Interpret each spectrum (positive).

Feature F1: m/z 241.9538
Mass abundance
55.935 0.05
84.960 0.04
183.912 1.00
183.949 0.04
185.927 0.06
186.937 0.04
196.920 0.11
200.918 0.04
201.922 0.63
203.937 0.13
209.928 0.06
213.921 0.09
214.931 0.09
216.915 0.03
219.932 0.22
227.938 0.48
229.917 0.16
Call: Reads as inorganic or metal-containing ion. Estimated probability 0.80. RT = 240 s

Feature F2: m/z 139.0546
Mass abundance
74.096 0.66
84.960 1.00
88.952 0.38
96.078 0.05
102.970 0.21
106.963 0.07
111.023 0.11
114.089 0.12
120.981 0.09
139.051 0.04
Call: Mass differences fit C2H4 to 111.023. RT = 240 s

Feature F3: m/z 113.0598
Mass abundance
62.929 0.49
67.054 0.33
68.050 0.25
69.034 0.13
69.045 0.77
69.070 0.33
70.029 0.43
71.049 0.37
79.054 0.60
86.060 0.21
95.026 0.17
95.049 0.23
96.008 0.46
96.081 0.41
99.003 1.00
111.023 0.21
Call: Mass differences fit H2O to 95.049, C2H2O to 71.049, CO2 to 69.070, CH2O2 to 67.054. Likely formula C6H8O2 ([M+H]+, ion C6H9O2+). RT = 241 s

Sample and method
Organism or sample type: Mus musculus
Mass spectrometer: Q Exactive HF
This injection: material: pancreatic islets
Data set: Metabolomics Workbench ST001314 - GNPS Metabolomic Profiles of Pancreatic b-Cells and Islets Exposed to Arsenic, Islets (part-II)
